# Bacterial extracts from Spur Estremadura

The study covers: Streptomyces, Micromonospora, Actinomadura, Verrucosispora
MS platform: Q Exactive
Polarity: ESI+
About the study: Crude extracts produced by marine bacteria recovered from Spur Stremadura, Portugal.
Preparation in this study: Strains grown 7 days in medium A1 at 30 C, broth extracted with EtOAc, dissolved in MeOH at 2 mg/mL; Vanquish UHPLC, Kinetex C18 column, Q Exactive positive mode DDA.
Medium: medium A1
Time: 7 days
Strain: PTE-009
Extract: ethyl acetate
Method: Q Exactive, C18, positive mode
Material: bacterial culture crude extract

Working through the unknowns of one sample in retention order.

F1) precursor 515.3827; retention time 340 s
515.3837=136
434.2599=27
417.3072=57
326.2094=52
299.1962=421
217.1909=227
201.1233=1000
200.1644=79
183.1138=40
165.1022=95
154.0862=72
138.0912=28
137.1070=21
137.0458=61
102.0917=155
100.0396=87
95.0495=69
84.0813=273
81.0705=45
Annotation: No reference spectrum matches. Ranked ion formulas (unconfirmed): C31H51N2O4+ 0.10. Low-mass fragments fit 84.0813 C5H10N+. Often a marker: 84.0813 (lysine or pipecolate immonium); isomers are possible.

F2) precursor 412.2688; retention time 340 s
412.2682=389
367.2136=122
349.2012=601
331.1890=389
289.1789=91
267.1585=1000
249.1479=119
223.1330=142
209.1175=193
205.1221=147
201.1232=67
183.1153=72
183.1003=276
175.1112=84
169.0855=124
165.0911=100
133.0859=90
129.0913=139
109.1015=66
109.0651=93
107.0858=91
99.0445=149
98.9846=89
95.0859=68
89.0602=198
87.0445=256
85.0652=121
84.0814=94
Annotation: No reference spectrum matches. Ranked ion formulas (unconfirmed): C22H38NO6+ 0.41. Losses from the precursor: C2H7N to 367.2136. Low-mass fragments fit 89.0602 C4H9O2+, 87.0445 C4H7O2+, 84.0814 C5H10N+. Often a marker: 89.0602 (polyethylene glycol unit); isomers are possible.

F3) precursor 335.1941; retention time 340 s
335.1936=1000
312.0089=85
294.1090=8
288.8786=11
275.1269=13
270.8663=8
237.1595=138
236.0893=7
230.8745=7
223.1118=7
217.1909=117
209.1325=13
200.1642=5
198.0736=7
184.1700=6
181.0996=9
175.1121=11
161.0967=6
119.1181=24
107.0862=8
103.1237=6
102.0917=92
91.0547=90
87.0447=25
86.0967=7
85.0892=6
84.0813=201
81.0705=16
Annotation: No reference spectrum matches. Formula: undetermined. Low-mass fragments fit 119.1181 C5H15N2O+, 87.0447 C4H7O2+, 84.0813 C5H10N+. Often a marker: 84.0813 (lysine or pipecolate immonium); isomers are possible.

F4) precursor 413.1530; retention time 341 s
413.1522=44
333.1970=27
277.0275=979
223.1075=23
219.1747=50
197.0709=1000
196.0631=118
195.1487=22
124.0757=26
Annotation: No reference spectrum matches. Ranked ion formulas (unconfirmed): C22H25N2O4S+ 0.32.

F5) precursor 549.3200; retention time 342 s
549.3244=1000 C26H46N4NaO7+ precursor
437.2741=12
434.2884=11
405.2113=45
367.2209=20
319.1650=120
313.2119=78
305.1089=15
267.2045=33
237.1595=65
231.2062=36
220.1333=20
214.1804=20 C12H24NO2+
201.1233=440
183.1129=14
165.1020=38
161.0958=11
154.0861=29
137.1071=17
117.0912=11
115.0755=12
112.0395=10
102.0916=71 C5H12NO+
100.0398=37 C4H6NO2+
95.0860=15
91.0547=75 C7H7+
87.0446=18 C4H7O2+
84.0813=100 C5H10N+
Annotation: Ion C26H46N4NaO7+, likely [M+Na]+ of C26H46N4O7; structure open. Another ion of the same compound would help confirm this. Estimated probability 0.73.

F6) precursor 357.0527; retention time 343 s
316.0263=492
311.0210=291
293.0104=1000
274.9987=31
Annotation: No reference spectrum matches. Ranked ion formulas (unconfirmed): C12H13N4O7S+ 0.11.

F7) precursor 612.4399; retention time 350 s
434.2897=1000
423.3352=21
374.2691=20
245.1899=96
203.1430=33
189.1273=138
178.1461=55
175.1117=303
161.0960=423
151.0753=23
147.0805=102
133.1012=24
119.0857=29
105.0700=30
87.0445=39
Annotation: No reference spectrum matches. Ranked ion formulas (unconfirmed): C34H63NO6P+ 0.21.

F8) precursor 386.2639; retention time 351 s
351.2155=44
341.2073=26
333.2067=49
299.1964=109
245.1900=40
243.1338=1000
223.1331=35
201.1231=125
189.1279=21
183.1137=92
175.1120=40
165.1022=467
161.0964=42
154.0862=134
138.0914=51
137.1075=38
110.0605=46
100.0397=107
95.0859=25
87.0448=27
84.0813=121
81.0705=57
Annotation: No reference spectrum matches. Ranked ion formulas (unconfirmed): C19H36N3O5+ 0.12. Low-mass fragments fit 84.0813 C5H10N+.

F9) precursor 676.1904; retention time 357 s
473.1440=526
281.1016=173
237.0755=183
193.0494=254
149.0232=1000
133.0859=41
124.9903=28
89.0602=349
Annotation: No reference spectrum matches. Ranked ion formulas (unconfirmed): C31H34NO16+ 0.32. Low-mass fragments fit 89.0602 C4H9O2+. Often a marker: 89.0602 (polyethylene glycol unit); isomers are possible.

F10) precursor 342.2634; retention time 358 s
289.2158=55 C19H29O2+ loss of 2 H2O + NH3
217.1590=95
211.1325=43 C12H19O3+
199.1482=95
193.1226=81
188.0918=104 C8H14NO4+
175.1484=54 C13H19+
175.1120=49 C12H15O+
155.1065=1000 C9H15O2+
146.0811=73 C6H12NO3+
137.0960=77 C9H13O+
135.1168=113 C10H15+
133.1013=147 C10H13+
123.1169=109 C9H15+
121.1013=178 C9H13+
121.0650=142 C8H9O+
119.0857=53 C9H11+
113.0963=56 C7H13O+
111.0806=49 C7H11O+
109.1014=229 C8H13+
107.0859=76 C8H11+
97.1016=159 C7H13+
95.0860=137 C7H11+
95.0494=82 C6H7O+
93.0703=68 C7H9+
87.0445=224 C4H7O2+
85.0653=64 C5H9O+
81.0705=81 C6H9+
Annotation: Ion formula probably C19H36NO4+. Estimated probability 0.60.

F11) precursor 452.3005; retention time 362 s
452.3011=61 C25H42NO6+ precursor
434.2897=398 C25H40NO5+ loss of H2O
263.2000=44 C17H27O2+
245.1898=323 C17H25O+
227.1786=28
203.1428=56 C14H19O+
190.1073=1000 C8H16NO4+
189.1272=214 C13H17O+
175.1116=281 C12H15O+
171.1172=28
165.0910=23
163.1119=20
161.1317=22
161.0959=718 C11H13O+
151.0751=30
147.1169=21
147.0802=139 C10H11O+
133.1011=38
133.0859=35
133.0651=20
130.0863=242 C6H12NO2+
119.0857=31
105.0702=51 C8H9+
91.0547=44 C7H7+
89.0602=59
87.0445=402 C4H7O2+
Annotation: Ion formula probably C25H42NO6+. Another ion of the same compound would help confirm this. Estimated probability 0.90.

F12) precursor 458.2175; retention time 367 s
423.1797=420 C25H27O6+ loss of H2O + NH3
405.1692=385 C25H25O5+ loss of 2 H2O + NH3
387.1589=142 C25H23O4+ loss of H9NO3
377.1743=222 C24H25O4+ loss of CH7NO3
363.1589=79 C23H23O4+ loss of C2H9NO3
345.1482=33
309.1119=30
297.1113=34
295.0961=181 C18H15O4+
285.1111=37
283.0963=218 C17H15O4+
271.0961=35
257.0804=1000 C15H13O4+
239.0700=367 C15H11O3+
229.0857=113 C14H13O3+
212.0890=53
211.0751=73 C14H11O2+
201.0908=56 C13H13O2+
175.0389=55 C10H7O3+
161.0958=49 C11H13O+
151.0389=75 C8H7O3+
149.0960=44 C10H13O+
139.0750=30
133.1012=42 C10H13+
119.0856=38
107.0859=32
95.0859=42 C7H11+
93.0703=51 C7H9+
Annotation: Ion formula probably C25H32NO7+. Estimated probability 0.80.

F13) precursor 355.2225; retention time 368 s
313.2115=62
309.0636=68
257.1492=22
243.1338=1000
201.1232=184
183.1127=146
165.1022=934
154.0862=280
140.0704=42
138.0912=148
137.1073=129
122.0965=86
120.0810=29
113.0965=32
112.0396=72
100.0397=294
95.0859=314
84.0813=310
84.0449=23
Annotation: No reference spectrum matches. Ranked ion formulas (unconfirmed): C18H31N2O5+ 0.17. Low-mass fragments fit 84.0813 C5H10N+. Often a marker: 84.0813 (lysine or pipecolate immonium); isomers are possible.

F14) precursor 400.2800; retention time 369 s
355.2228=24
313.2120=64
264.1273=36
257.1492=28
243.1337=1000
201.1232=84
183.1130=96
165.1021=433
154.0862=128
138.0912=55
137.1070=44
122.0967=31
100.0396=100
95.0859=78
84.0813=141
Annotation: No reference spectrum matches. Ranked ion formulas (unconfirmed): C20H38N3O5+ 0.11. Low-mass fragments fit 84.0813 C5H10N+.

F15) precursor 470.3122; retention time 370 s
435.2742=1000 C25H39O6+ loss of H2O + NH3
417.2634=473 C25H37O5+ loss of 2 H2O + NH3
399.2527=241 C25H35O4+ loss of H9NO3
381.2418=100 C25H33O3+ loss of H11NO4
323.1836=56 C18H27O5+
267.1585=75 C15H23O4+
223.1325=176 C13H19O3+
209.1170=277 C12H17O3+
205.1221=90 C13H17O2+
201.1236=85
195.1018=104 C11H15O3+
189.1273=113 C13H17O+
183.1008=148 C10H15O3+
167.1064=122 C10H15O2+
165.1269=61 C11H17O+
165.0909=116 C10H13O2+
163.1115=93 C11H15O+
149.0960=104 C10H13O+
147.1169=59 C11H15+
145.1011=72 C11H13+
135.0806=69 C9H11O+
125.0962=599 C8H13O+
125.0600=71 C7H9O2+
123.0807=61 C8H11O+
121.1013=71 C9H13+
107.0858=83 C8H11+
99.0445=115 C5H7O2+
93.0703=67 C7H9+
Annotation: Ion C25H44NO7+, likely [M+NH4]+ of C25H40O7; structure open. Estimated probability 0.87.

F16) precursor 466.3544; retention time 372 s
466.3553=55 C27H48NO5+ precursor
392.2792=1000 C23H38NO4+ loss of C4H10O
326.0688=31
319.2631=52 C21H35O2+
314.0683=71
313.0638=71
245.1897=493 C17H25O+
227.1794=33
203.1429=91 C14H19O+
190.1073=61 C8H16NO4+
189.1272=346 C13H17O+
175.1116=592 C12H15O+
165.0909=38
161.0959=671 C11H13O+
151.0752=44 C9H11O2+
148.0967=223 C6H14NO3+
147.1168=45 C11H15+
147.0803=186 C10H11O+
146.0815=30
135.1168=39
133.1011=45 C10H13+
119.0857=47 C9H11+
107.0858=64 C8H11+
105.0702=56 C8H9+
93.0703=58 C7H9+
91.0548=31
88.0762=50 C4H10NO+
87.0445=101 C4H7O2+
Annotation: Ion formula probably C27H48NO5+. Estimated probability 0.60.

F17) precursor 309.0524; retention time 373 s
309.0521=841 C15H14ClO5+ precursor
273.0754=798 C15H13O5+ loss of HCl
255.0650=1000 C15H11O4+ loss of H3ClO
245.0803=71 C14H13O4+ loss of CHClO
237.0547=167
231.0647=99 C13H11O4+ loss of C2H3ClO
227.0700=365 C14H11O3+ loss of CH3ClO2
219.0287=997 C11H7O5+ loss of C4H7Cl
213.0547=79 C13H9O3+ loss of C2H5ClO2
209.0593=33
203.0698=25
199.0755=32
191.0338=131 C10H7O4+
185.0594=40 C12H9O2+
183.0799=25
157.0647=33
137.0232=79 C7H5O3+
Annotation: [M+H]+ of C15H13ClO5; a weak lead is 3-chloro-6,8-dihydroxy-8-alpha-lapachone, CC1(C)OC2=C(CC1Cl)C(=O)c1c(O)cc(O)cc1C2=O or something close to it. Estimated probability 0.52.
Ranked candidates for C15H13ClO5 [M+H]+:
  3-chloro-6,8-dihydroxy-8-alpha-lapachone, CC1(C)OC2=C(CC1Cl)C(=O)c1c(O)cc(O)cc1C2=O, p=0.19
  CC1(Cl)CC2=C(CC1O)C(=O)c1c(O)ccc(O)c1C2=O, p=0.03
  other, p=0.78

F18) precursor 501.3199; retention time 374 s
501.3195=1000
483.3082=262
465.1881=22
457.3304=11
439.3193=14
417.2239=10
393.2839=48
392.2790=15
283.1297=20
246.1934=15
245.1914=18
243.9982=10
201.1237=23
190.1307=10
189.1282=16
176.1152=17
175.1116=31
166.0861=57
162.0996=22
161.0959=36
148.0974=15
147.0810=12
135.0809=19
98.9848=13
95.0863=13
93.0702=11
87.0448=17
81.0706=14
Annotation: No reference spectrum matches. Ranked ion formulas (unconfirmed): C25H45N2O8+ 0.23. Losses from the precursor: H2O to 483.3082. Low-mass fragments fit 87.0448 C4H7O2+, 81.0706 C6H9+.

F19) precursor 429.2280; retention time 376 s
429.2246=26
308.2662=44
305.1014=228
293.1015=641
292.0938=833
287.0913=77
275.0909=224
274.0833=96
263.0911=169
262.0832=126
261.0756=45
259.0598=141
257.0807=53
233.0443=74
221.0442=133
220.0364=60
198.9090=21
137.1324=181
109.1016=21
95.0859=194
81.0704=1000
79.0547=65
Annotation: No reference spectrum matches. Ranked ion formulas (unconfirmed): C25H33O6+ 0.75; C26H29N4O2+ 0.19. If C25H33O6+: peaks explained: 305.1014 C16H17O6+, 293.1015 C15H17O6+, 287.0913 C16H15O5+, 275.0909 C15H15O5+, 263.0911 C14H15O5+, 261.0756 C14H13O5+, 259.0598 C14H11O5+, 257.0807 C15H13O4+, 233.0443 C12H9O5+, 221.0442 C11H9O5+, 137.1324 C10H17+, 95.0859 C7H11+, 81.0704 C6H9+, 79.0547 C6H7+.
